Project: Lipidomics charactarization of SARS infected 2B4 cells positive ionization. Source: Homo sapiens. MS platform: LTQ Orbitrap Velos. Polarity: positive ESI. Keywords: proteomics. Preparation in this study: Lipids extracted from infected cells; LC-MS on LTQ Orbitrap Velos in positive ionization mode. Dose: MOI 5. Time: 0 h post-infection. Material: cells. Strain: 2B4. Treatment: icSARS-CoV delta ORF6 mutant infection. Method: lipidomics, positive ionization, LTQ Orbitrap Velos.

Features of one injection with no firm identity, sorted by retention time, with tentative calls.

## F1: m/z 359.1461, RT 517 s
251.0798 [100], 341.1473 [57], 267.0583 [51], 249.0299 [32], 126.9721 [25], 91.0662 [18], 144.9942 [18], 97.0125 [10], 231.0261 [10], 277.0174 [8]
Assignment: Ion formula C20H23O6+; adduct and structure open. This scan alone may not settle the call. Much of the strong signal is not assigned to this ion.

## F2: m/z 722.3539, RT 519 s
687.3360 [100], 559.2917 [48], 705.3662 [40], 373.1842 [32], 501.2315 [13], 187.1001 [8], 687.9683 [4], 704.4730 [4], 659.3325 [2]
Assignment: Ion formula probably C33H56NO16+. This scan alone may not settle the call. Much of the strong signal is not assigned to this ion.

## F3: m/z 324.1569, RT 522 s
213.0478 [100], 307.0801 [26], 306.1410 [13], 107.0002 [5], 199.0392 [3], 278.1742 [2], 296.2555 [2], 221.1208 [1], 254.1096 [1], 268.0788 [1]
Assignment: Ion formula probably C20H22NO3+. This scan alone may not settle the call. Much of the strong signal is not assigned to this ion.

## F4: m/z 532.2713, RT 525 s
515.2463 [100] <C25H39O11+ loss of NH3>, 497.2458 [83], 441.1579 [14], 453.2290 [12] <C20H37O11+ loss of C5H5N>, 514.3376 [11], 459.1418 [8], 413.1509 [4], 471.2620 [3], 397.1732 [3], 504.1647 [2]
Assignment: Ion formula probably C25H42NO11+. This ion alone may not settle the call.

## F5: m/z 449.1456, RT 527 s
337.0211 [100] <C11H15O8P2+>, 393.0832 [52] <C15H23O8P2+ loss of C4H8>, 260.9902 [13] <C5H11O8P2+>, 119.0847 [8] <C9H11+>, 147.1158 [3], 120.0878 [3], 163.0143 [3], 449.1468 [3] <C19H31O8P2+ precursor>, 175.0141 [3], 151.0746 [2]
Assignment: Tentatively CC(C)(C)c1ccc(OP2(=O)OCC3(COP(=O)(O)OC3)CO2)c(C(C)(C)C)c1 (C19H30O8P2, [M+H]+).
Possible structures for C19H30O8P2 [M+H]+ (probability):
- 51% CC(C)(C)c1ccc(OP2(=O)OCC3(COP(=O)(O)OC3)CO2)c(C(C)(C)C)c1
- 49% none of these

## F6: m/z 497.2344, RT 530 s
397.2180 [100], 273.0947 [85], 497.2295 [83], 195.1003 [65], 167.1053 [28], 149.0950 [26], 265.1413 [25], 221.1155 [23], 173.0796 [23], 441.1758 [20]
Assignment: Formula candidates: C25H37O10+ (score 0.76, explains 87%). Top candidate: [M+H]+ of C25H36O10. If C25H37O10+: peaks explained: 397.2180 C21H33O7+, 273.0947 C12H17O7+, 265.1413 C15H21O4+, 221.1155 C13H17O3+, 195.1003 C11H15O3+, 173.0796 C8H13O4+, 167.1053 C10H15O2+, 149.0950 C10H13O+. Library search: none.

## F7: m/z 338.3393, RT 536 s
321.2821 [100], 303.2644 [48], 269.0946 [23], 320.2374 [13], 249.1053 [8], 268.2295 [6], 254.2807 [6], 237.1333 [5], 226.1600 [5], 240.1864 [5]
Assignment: Ion formula C22H44NO+; adduct and structure open. This scan alone may not settle the call. Much of the strong signal is not assigned to this ion.

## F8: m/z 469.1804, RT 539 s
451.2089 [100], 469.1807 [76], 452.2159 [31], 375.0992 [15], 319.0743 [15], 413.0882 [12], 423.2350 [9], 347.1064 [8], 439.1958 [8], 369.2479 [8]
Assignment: Ion formula probably C24H30NaO8+. This scan alone may not settle the call. Much of the strong signal is not assigned to this ion.

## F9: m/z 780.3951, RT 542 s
187.0952 [100] <C9H15O4+>, 373.1826 [61] <C18H29O8+>, 245.1366 [32] <C12H21O5+>, 227.1260 [18] <C12H19O4+>, 169.0846 [17] <C9H13O3+>, 559.2720 [13] <C27H43O12+>, 111.0433 [11] <C6H7O2+>, 431.2242 [11] <C21H35O9+>, 129.0538 [4], 413.2126 [4]
Assignment: Likely formula C36H58O17 ([M+NH4]+, ion C36H62NO17+).

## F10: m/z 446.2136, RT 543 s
235.0948 [100] <C13H15O4+>, 119.0846 [33] <C9H11+>, 133.0640 [24] <C9H9O+>, 129.0535 [7] <C6H9O3+>, 149.0576 [7], 355.1637 [6], 245.0320 [6], 213.0882 [6], 217.8976 [6], 267.1999 [5]
Assignment: Likely formula C24H28O7 ([M+NH4]+, ion C24H32NO7+).

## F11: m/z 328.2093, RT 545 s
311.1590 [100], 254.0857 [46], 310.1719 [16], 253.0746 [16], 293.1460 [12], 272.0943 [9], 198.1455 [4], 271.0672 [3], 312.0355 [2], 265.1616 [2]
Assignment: Ion formula probably C17H30NO5+. This scan alone may not settle the call. Much of the strong signal is not assigned to this ion.

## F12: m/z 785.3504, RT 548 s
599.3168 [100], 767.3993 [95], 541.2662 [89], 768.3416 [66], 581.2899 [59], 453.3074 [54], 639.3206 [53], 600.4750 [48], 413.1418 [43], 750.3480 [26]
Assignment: Ion formula C36H58NaO17+; adduct and structure open. This scan alone may not settle the call.

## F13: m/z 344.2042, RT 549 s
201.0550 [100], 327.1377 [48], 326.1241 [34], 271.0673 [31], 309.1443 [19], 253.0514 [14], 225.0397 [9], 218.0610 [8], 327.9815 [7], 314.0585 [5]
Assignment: Ion formula probably C17H30NO6+. This scan alone may not settle the call. Much of the strong signal is not assigned to this ion.

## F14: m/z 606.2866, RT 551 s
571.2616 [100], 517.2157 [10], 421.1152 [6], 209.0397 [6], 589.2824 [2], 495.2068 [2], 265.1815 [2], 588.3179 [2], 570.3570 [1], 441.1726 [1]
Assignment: Ion formula C31H44NO11+; adduct and structure open. This scan alone may not settle the call. Much of the strong signal is not assigned to this ion.

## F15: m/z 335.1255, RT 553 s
241.0844 [100] <C15H13O3+ loss of C6H6O>, 213.0896 [85] <C14H13O2+>, 265.1752 [68], 119.0483 [33] <C8H7O+>, 223.0738 [29] <C15H11O2+>, 335.1266 [21] <C21H19O4+ precursor>, 107.0485 [19] <C7H7O+>, 121.0276 [19] <C7H5O2+>, 151.0718 [19], 137.0587 [17] <C8H9O2+>
Assignment: Ion formula probably C21H19O4+.

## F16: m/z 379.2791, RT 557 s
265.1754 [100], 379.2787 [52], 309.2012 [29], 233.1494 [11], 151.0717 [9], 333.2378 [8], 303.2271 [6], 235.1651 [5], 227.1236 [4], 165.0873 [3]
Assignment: Formula candidates: C21H40NaO4+ (score 0.22, explains 100%). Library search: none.

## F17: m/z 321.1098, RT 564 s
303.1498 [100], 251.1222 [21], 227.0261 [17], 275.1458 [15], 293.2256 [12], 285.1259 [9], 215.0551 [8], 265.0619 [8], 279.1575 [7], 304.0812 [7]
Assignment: Ion formula C20H17O4+; adduct and structure open. This scan alone may not settle the call. Much of the strong signal is not assigned to this ion.

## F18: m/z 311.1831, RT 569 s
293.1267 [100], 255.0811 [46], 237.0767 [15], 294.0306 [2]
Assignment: Ion formula probably C17H27O5+. This scan alone may not settle the call. Much of the strong signal is not assigned to this ion.

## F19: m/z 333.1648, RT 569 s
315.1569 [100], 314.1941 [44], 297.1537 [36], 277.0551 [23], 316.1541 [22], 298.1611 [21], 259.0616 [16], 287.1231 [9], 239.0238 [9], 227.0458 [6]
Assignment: Ion formula probably C17H26NaO5+. This scan alone may not settle the call. Much of the strong signal is not assigned to this ion.

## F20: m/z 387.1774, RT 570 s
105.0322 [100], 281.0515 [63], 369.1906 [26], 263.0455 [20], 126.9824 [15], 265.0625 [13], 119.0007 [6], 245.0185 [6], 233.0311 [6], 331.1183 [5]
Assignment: Ion formula probably C22H27O6+. Much of the strong signal is not assigned to this ion.

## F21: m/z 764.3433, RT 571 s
113.0590 [100] <C6H9O2+>, 173.0948 [45] <C12H13O+>, 159.0638 [13] <C7H11O4+>, 191.1053 [8] <C12H15O2+>, 101.0226 [8] <C4H5O3+>, 135.0795 [7] <C9H11O+>, 305.1511 [7] <C21H21O2+>, 184.0724 [7], 209.1157 [7] <C12H17O3+>, 175.0592 [6] <C7H11O5+>
Assignment: Likely formula C38H50O15 ([M+NH4]+, ion C38H54NO15+).

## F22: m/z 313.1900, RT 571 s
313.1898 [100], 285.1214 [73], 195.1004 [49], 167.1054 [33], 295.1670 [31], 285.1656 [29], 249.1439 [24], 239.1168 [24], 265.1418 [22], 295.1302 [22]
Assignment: No confident formula. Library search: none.

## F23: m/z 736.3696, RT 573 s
573.3030 [100] <C32H45O9+>, 559.2709 [50] <C27H43O12+>, 701.3468 [47], 387.1846 [44] <C15H31O11+>, 719.3602 [36], 373.1424 [34] <C24H21O4+>, 201.0350 [19], 718.2897 [14], 501.2491 [14] <C21H41O13+>, 687.3089 [10]
Assignment: Likely formula C34H54O16 ([M+NH4]+, ion C34H58NO16+). Class: Carboxylic acids and derivatives. This scan alone may not settle the call.

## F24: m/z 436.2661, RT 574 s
209.1158 [100] <C12H17O3+>, 135.0795 [12] <C9H11O+>, 251.1629 [3], 269.1265 [2], 108.0437 [1], 98.9827 [1], 400.3203 [1]
Assignment: Likely CC(C)OCC(O)COc1ccc(C(C)(C)c2ccc(OCC(O)CO)cc2)cc1 (C24H34O6, [M+NH4]+). Class: Benzene and substituted derivatives.
Possible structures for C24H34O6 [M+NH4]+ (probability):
- 78% CC(C)OCC(O)COc1ccc(C(C)(C)c2ccc(OCC(O)CO)cc2)cc1
- 22% none of these

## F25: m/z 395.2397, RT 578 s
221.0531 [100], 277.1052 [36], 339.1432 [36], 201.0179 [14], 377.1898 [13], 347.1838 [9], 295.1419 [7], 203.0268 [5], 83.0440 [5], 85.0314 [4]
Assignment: Ion formula probably C22H35O6+. This ion alone may not settle the call. Much of the strong signal is not assigned to this ion.

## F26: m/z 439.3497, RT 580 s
210.1839 [100] <C13H24NO+>, 196.1684 [72] <C12H22NO+>, 165.0535 [61] <C9H9O3+>, 179.1054 [45] <C11H15O2+>, 213.1948 [41] <C12H25N2O+>, 227.2104 [35] <C13H27N2O+>, 345.1090 [33], 221.1158 [26] <C13H17O3+>, 333.1104 [22], 211.0738 [19]
Assignment: Likely formula C25H46N2O4 ([M+H]+, ion C25H47N2O4+).

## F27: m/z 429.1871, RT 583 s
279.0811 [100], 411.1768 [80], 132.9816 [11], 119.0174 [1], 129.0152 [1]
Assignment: Ion formula C24H29O7+; adduct and structure open. This scan alone may not settle the call. Much of the strong signal is not assigned to this ion.

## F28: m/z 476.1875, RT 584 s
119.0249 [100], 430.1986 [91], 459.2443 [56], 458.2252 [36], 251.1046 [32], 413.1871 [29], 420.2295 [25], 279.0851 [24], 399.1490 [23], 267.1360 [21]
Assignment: Ion formula probably C24H30NO9+. This ion alone may not settle the call. Much of the strong signal is not assigned to this ion.

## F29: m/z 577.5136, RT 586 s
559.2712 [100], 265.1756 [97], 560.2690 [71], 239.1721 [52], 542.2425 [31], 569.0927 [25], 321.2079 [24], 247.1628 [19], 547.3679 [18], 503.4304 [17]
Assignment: Ion formula C37H69O4+; adduct and structure open. This scan alone may not settle the call.

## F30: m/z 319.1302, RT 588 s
225.0895 [100] <C15H13O2+ loss of C6H6O>, 234.0847 [96], 197.0948 [50] <C14H13O+>, 319.1272 [42] <C21H19O3+ precursor>, 135.0795 [30] <C9H11O+>, 221.1495 [27], 169.1000 [22] <C13H13+>, 249.1442 [22], 225.0532 [18] <C14H9O3+ loss of C7H10>, 107.0485 [10] <C7H7O+>
Assignment: Likely formula C21H18O3 ([M+H]+, ion C21H19O3+).
